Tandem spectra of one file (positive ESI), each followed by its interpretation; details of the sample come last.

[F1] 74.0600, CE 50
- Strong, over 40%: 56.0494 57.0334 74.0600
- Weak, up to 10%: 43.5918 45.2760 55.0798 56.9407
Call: Ion formula C3H8NO+; adduct and structure open. (p = 1.00). Retention 967 s.
Peak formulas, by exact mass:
  56.0494: C3H6N+
  57.0334: C3H5O+
  74.0600: C3H8NO+ precursor
Chance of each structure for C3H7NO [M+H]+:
  2-aminoprop-2-en-1-ol, C=C(N)CO 8%
  Propanamide, CCC(N)=O 7%
  N-Methylacetamide, CNC(C)=O 7%
  Aminoacetone, CC(=O)CN 4%
  3-aminoprop-2-en-1-ol, NC=CCO 3%
  none of these 71%

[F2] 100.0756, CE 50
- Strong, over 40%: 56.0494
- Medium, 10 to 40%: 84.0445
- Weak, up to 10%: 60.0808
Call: Ion formula C5H10NO+; adduct and structure open. (p = 1.00). Retention 965 s.
Peak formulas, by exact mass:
  56.0494: C3H6N+
  84.0445: C4H6NO+

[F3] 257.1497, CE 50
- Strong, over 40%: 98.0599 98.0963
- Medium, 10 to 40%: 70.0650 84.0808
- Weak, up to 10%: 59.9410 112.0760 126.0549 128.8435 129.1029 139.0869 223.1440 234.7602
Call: C12H21N2O4+; most likely C12H20N2O4 as [M+H]+. No structure assigned. Class: Carboxylic acids and derivatives. (p = 0.75). Retention 967 s.
Peak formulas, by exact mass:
  70.0650: C4H8N+
  84.0808: C5H10N+
  98.0599: C5H8NO+
  98.0963: C6H12N+
  112.0760: C6H10NO+
  126.0549: C6H8NO2+
  129.1029: C6H13N2O+
  139.0869: C7H11N2O+
Chance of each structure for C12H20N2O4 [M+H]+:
  CCC(C)C(NC(=O)CN1CCCC1=O)C(=O)O 10%
  CC(C)CC(NC(=O)C1CCCN1C=O)C(=O)O (in silico) 6%
  CCC(C)C(NC(=O)C1CCCN1C=O)C(=O)O (in silico) 5%
  CC(C)CC(NC(=O)CN1CCCC1=O)C(=O)O 3%
  none of these 76%

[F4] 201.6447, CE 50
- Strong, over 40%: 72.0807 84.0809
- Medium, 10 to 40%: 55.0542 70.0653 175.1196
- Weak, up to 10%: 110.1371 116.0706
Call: No confident match or formula. Retention 964 s.

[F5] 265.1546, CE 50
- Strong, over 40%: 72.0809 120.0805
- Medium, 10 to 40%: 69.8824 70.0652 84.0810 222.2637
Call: Likely Phenylalanylvaline, CC(C)C(NC(=O)C(N)Cc1ccccc1)C(=O)O or a close isomer (C14H20N2O3, [M+H]+). Class: Carboxylic acids and derivatives. (p = 0.76). Retention 965 s.
Peak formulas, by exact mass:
  70.0652: C4H8N+
  72.0809: C4H10N+
  84.0810: C5H10N+
  120.0805: C8H10N+
Chance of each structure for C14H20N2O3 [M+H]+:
  Phenylalanylvaline, CC(C)C(NC(=O)C(N)Cc1ccccc1)C(=O)O 40%
  none of these 60%

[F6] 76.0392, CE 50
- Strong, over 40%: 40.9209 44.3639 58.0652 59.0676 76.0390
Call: Tentative composition C2H6NO2+. Some main peaks are unassigned, so the spectrum may be mixed. Retention 964 s.

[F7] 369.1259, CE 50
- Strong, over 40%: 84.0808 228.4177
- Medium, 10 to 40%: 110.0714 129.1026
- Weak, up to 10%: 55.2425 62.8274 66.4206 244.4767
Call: C12H25N4O5S2+; most likely C12H24N4O5S2 as [M+H]+. No structure assigned. This scan alone may not settle the call. (p = 0.77). Retention 965 s.
Peak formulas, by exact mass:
  84.0808: C5H10N+
  110.0714: C5H8N3+
  129.1026: C6H13N2O+
Chance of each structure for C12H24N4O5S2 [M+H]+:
  NCCCCC(N)C(=O)NC(CSSCC(N)C(=O)O)C(=O)O (in silico) 17%
  none of these 83%

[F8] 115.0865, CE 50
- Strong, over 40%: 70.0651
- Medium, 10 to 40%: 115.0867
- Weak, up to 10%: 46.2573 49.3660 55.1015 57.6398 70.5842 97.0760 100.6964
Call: Ion formula C5H11N2O+; adduct and structure open. Class: Carboxylic acids and derivatives. (p = 1.00). Retention 965 s.
Peak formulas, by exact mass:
  70.0651: C4H8N+
  115.0867: C5H11N2O+ precursor
Chance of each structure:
  3-aminopiperidin-2-one, NC1CCCNC1=O as [M+H]+ 27%
  Ornithine, NCCCC(N)C(=O)O as [M+H-H2O]+ 27%
  prolinamide, NC(=O)C1CCCN1 as [M+H]+ 7%
  none of these 39%

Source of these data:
Acquired on: Thermo Orbitrap Exploris 240
Sample: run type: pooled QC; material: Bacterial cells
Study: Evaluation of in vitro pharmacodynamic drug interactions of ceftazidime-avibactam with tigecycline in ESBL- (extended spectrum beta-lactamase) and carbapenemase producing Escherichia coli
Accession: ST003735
